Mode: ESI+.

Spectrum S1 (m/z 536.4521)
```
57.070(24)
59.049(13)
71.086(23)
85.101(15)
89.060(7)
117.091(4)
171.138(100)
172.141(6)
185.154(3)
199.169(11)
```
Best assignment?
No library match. Formula candidates: C29H62NO7+ 0.78. The first would be C29H58O7 as [M+NH4]+. Under C29H62NO7+: fragments: 199.169 C12H23O2+, 171.138 C10H19O2+, 85.101 C6H13+, 71.086 C5H11+, 59.049 C3H7O+, 57.070 C4H9+. Elutes at 561 s.

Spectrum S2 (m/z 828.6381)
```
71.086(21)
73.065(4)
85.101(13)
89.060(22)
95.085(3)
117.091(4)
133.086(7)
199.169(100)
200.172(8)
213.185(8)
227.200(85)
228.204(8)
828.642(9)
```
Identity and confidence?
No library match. Formula: undetermined. Small ions: 133.086 C6H13O3+, 89.060 C4H9O2+, 85.101 C6H13+, 71.086 C5H11+. Possible markers: 89.060 (polyethylene glycol unit). Elutes at 570 s.

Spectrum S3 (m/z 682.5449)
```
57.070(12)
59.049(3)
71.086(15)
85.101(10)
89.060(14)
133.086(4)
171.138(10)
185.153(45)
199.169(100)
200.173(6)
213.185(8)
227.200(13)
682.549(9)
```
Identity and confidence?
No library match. Formula candidates: C36H76NO10+ 0.27. Small ions: 171.138 C10H19O2+, 89.060 C4H9O2+, 85.101 C6H13+, 71.086 C5H11+, 57.070 C4H9+. Elutes at 564 s.

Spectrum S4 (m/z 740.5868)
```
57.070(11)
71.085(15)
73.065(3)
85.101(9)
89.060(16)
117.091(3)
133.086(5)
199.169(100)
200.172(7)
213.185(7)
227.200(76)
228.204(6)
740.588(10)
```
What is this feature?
Best ion formula, uncertain: C39H82NO11+. A better scan would help confirm this. Estimated probability 0.73. Elutes at 575 s.
Possible structures for C39H78O11 [M+NH4]+ (probability): CCCCCCCCCCCCCOCCOCCOCCOCCOCCOCCOCCOCCOCCOC(=O)C(CC)CCCC: 24% | something else: 76%
Fragment ions: 740.588 C39H82NO11+ (precursor) | 227.200 C14H27O2+ | 213.185 C13H25O2+ | 199.169 C12H23O2+ | 85.101 C6H13+ | 71.085 C5H11+ | 57.070 C4H9+

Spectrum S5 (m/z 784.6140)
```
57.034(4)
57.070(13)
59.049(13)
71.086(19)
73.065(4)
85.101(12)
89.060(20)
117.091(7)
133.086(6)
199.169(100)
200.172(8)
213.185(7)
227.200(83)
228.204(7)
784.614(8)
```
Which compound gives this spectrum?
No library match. Formula: undetermined. Small ions: 133.086 C6H13O3+, 117.091 C6H13O2+, 89.060 C4H9O2+, 85.101 C6H13+, 71.086 C5H11+, 59.049 C3H7O+, 57.070 C4H9+. Possible markers: 89.060 (polyethylene glycol unit). Elutes at 572 s.

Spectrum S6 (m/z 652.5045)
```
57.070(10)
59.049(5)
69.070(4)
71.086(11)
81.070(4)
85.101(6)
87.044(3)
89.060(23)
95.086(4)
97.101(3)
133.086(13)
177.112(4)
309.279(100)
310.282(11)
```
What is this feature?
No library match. Formula: undetermined. Small ions: 133.086 C6H13O3+, 89.060 C4H9O2+, 85.101 C6H13+, 71.086 C5H11+, 57.070 C4H9+. Possible markers: 89.060 (polyethylene glycol unit). Elutes at 509 s.

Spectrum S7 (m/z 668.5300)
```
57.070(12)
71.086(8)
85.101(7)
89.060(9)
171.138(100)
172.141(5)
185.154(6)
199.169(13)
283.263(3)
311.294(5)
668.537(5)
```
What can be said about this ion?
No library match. Formula candidates: C35H74NO10+ 0.26. Small ions: 171.138 C10H19O2+, 89.060 C4H9O2+, 85.101 C6H13+, 71.086 C5H11+, 57.070 C4H9+. Elutes at 549 s.

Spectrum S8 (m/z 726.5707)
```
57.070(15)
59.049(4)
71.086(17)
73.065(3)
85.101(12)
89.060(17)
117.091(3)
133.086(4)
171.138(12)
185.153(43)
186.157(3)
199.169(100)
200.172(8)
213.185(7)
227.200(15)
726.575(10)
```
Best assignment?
Tentatively CCCCCCCCCCOCCOCCOCCOCCOCCOCCOCCOCCOCCOC(=O)CCCCCCCCC or a related isomer (C38H76O11, [M+NH4]+). Estimated probability 0.62. Elutes at 561 s.
Possible structures for C38H76O11 [M+NH4]+ (probability): CCCCCCCCCCOCCOCCOCCOCCOCCOCCOCCOCCOCCOC(=O)CCCCCCCCC: 62% | something else: 38%
Fragment ions: 726.575 C38H80NO11+ (precursor) | 227.200 C14H27O2+ | 213.185 C13H25O2+ | 199.169 C12H23O2+ | 185.153 C11H21O2+ | 171.138 C10H19O2+ | 85.101 C6H13+ | 71.086 C5H11+ | 59.049 C3H7O+ | 57.070 C4H9+

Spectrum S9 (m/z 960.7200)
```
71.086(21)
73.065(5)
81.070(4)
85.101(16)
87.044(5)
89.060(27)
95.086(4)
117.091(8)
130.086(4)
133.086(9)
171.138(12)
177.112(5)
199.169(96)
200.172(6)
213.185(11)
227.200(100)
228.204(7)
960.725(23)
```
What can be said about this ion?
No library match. Formula: undetermined. Small ions: 171.138 C10H19O2+, 133.086 C6H13O3+, 117.091 C6H13O2+, 89.060 C4H9O2+, 87.044 C4H7O2+, 85.101 C6H13+, 73.065 C4H9O+, 71.086 C5H11+. Possible markers: 89.060 (polyethylene glycol unit). Elutes at 563 s.

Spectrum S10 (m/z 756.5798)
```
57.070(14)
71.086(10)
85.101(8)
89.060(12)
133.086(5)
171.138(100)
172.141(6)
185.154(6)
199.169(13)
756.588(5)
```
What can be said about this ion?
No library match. Formula: undetermined. Small ions: 171.138 C10H19O2+, 89.060 C4H9O2+, 85.101 C6H13+, 71.086 C5H11+, 57.070 C4H9+. Elutes at 544 s.

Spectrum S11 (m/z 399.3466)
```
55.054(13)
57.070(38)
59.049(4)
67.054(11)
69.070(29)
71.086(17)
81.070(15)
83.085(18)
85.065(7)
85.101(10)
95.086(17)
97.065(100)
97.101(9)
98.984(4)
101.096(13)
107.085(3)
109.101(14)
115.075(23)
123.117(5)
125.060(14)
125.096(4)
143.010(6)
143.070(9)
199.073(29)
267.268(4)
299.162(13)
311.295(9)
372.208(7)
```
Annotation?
C24H47O4+; most likely C24H46O4 as [M+H]+. No structure assigned. Estimated probability 0.84. Elutes at 513 s.
Fragment ions: 311.295 C20H39O2+ | 143.070 C7H11O3+ | 125.060 C7H9O2+ | 123.117 C9H15+ | 115.075 C6H11O2+ | 109.101 C8H13+ | 101.096 C6H13O+ | 97.101 C7H13+ | 97.065 C6H9O+ | 95.086 C7H11+ | 85.101 C6H13+ | 85.065 C5H9O+ | 83.085 C6H11+ | 81.070 C6H9+ | 71.086 C5H11+ | 69.070 C5H9+ | 67.054 C5H7+ | 59.049 C3H7O+ | 57.070 C4H9+ | 55.054 C4H7+

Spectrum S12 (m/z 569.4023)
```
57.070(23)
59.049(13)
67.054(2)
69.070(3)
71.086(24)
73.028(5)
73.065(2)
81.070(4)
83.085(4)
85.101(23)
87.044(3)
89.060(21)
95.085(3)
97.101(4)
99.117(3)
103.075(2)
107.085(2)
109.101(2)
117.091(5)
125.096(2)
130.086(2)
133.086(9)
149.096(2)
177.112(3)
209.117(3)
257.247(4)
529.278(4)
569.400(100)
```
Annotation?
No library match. Formula candidates: C32H57O8+ 0.23. Small ions: 149.096 C10H13O+, 133.086 C6H13O3+, 130.086 C6H12NO2+, 125.096 C8H13O+, 117.091 C6H13O2+, 109.101 C8H13+, 107.085 C8H11+, 103.075 C5H11O2+, 99.117 C7H15+, 97.101 C7H13+, 95.085 C7H11+, 89.060 C4H9O2+, 87.044 C4H7O2+, 85.101 C6H13+, 83.085 C6H11+, 81.070 C6H9+, 73.065 C4H9O+, 73.028 C3H5O2+, 71.086 C5H11+, 69.070 C5H9+, 67.054 C5H7+, 59.049 C3H7O+, 57.070 C4H9+. Possible markers: 133.086 (polyethylene glycol unit), 89.060 (polyethylene glycol unit). Elutes at 512 s.

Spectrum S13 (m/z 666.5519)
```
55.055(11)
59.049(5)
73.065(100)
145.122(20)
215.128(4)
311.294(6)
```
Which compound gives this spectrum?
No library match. Formula candidates: C36H76NO9+ 0.57. The first would be C36H72O9 as [M+NH4]+. Under C36H76NO9+: fragment formulas: 311.294 C20H39O2+, 145.122 C8H17O2+, 73.065 C4H9O+, 59.049 C3H7O+, 55.055 C4H7+. Elutes at 522 s.

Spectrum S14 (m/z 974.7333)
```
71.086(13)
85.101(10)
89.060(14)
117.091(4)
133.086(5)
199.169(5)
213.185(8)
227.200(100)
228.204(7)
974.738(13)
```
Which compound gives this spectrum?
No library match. Formula: undetermined. Small ions: 89.060 C4H9O2+, 85.101 C6H13+, 71.086 C5H11+. Elutes at 577 s.

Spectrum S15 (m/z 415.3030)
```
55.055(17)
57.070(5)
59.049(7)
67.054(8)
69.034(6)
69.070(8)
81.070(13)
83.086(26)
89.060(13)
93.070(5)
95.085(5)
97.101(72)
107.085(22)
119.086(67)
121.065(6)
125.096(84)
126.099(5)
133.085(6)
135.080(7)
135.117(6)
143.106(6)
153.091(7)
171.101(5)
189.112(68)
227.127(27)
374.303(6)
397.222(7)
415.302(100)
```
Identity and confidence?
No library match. Formula: undetermined. Small ions: 143.106 C8H15O2+, 135.117 C10H15+, 135.080 C9H11O+, 133.085 C6H13O3+, 125.096 C8H13O+, 121.065 C8H9O+, 119.086 C9H11+, 107.085 C8H11+, 97.101 C7H13+, 95.085 C7H11+, 93.070 C7H9+, 89.060 C4H9O2+, 83.086 C6H11+, 81.070 C6H9+, 69.070 C5H9+, 69.034 C4H5O+, 67.054 C5H7+, 59.049 C3H7O+, 57.070 C4H9+, 55.055 C4H7+. Possible markers: 89.060 (polyethylene glycol unit). Elutes at 544 s.

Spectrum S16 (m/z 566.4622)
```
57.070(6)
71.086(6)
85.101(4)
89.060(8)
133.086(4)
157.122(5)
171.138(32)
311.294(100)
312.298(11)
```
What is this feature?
Tentatively CCCCCCCCCCCCCCCCCC(=O)OCCOCCOCCOCCOCCOCCO or a related isomer (C30H60O8, [M+NH4]+). Likely class: Fatty Acyls. Estimated probability 0.52. Elutes at 541 s.
Possible structures for C30H60O8 [M+NH4]+ (probability): CCCCCCCCCCCCCCCCCC(=O)OCCOCCOCCOCCOCCOCCO: 52% | CCCCCCCCCCCCCCCCC(CCOCCOCCOCCOCCOCCO)C(=O)O: 3% | something else: 45%
Fragment ions: 311.294 C20H39O2+ | 171.138 C10H19O2+ | 157.122 C9H17O2+ | 85.101 C6H13+ | 71.086 C5H11+ | 57.070 C4H9+

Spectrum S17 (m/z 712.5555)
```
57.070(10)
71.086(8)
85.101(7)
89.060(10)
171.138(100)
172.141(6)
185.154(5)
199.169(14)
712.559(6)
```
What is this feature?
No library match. Formula candidates: C37H78NO11+ 0.29. Small ions: 171.138 C10H19O2+, 89.060 C4H9O2+, 85.101 C6H13+, 71.086 C5H11+, 57.070 C4H9+. Elutes at 546 s.

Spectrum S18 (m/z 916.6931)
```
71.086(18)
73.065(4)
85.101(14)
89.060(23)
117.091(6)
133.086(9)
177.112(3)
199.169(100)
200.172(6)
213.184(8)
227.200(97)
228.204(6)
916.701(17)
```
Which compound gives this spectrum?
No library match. Formula: undetermined. Small ions: 133.086 C6H13O3+, 117.091 C6H13O2+, 89.060 C4H9O2+, 85.101 C6H13+, 71.086 C5H11+. Possible markers: 89.060 (polyethylene glycol unit). Elutes at 565 s.

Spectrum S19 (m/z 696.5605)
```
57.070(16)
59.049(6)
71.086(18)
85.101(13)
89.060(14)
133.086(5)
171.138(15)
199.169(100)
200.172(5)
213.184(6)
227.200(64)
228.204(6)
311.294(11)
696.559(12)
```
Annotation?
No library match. Formula candidates: C37H78NO10+ 0.66. The first would be C37H74O10 as [M+NH4]+. Under C37H78NO10+: peaks explained: 311.294 C20H39O2+, 227.200 C14H27O2+, 213.184 C13H25O2+, 199.169 C12H23O2+, 171.138 C10H19O2+, 85.101 C6H13+, 71.086 C5H11+, 59.049 C3H7O+, 57.070 C4H9+. Elutes at 580 s.

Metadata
Source given for the study: built environment
Instrument: Q Exactive
Study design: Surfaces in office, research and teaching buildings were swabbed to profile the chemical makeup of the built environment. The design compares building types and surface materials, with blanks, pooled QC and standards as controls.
Method: C18 positive ESI Q Exactive Plus
Surface location: elevatorFloor
Extract: 50% ethanol
Setting: office building
Material: linoleum surface swab
Title: Environmental metabolome of science and office buildings
